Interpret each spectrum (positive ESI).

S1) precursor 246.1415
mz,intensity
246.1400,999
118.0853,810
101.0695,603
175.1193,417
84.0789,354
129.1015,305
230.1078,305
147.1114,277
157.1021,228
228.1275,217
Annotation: Unassigned. Observed at 0.8 min.

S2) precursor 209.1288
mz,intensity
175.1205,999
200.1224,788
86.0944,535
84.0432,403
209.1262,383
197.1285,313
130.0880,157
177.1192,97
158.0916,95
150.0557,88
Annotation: Not annotated. Observed at 0.8 min.

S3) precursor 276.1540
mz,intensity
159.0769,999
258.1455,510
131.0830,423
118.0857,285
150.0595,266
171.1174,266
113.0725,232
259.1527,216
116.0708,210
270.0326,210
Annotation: By mass alone: 171.1174 C13H15+, 118.0857 C5H12NO2+, 116.0708 C5H10NO2+. Observed at 0.8 min.

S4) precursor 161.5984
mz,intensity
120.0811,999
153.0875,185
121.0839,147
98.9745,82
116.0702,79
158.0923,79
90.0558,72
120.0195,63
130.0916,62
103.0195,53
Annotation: Unassigned. Observed at 0.8 min.

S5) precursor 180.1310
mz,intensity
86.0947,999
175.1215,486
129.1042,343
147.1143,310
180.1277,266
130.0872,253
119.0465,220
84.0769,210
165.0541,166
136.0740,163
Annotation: No annotation. Observed at 0.8 min.

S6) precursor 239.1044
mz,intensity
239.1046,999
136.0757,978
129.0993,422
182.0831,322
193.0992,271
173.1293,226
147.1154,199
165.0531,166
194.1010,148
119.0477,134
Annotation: Losses from the precursor: CH2O2 to 193.0992. By mass alone: 136.0757 C8H10NO+. Observed at 0.8 min.

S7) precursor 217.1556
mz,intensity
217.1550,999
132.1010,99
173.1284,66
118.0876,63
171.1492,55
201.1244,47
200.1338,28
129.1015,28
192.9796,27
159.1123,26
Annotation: Best ion formula, uncertain: C10H21N2O3+. Observed at 0.8 min.

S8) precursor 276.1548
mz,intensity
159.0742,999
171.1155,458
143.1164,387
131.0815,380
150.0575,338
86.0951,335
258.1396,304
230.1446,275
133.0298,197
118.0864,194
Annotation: By mass alone: 131.0815 C5H11N2O2+, 118.0864 C5H12NO2+. Observed at 0.8 min.

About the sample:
Organism: Mus musculus
Instrument: maXis
Treatment: high-fat diet
Antibiotics: none
Time: 11 months
Method: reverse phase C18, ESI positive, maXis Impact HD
Material: feces
Health: obese no IgA
Genotype: Iga knockout
Extract: ethanol-water (9:1)
Strain: C57Bl/6
Data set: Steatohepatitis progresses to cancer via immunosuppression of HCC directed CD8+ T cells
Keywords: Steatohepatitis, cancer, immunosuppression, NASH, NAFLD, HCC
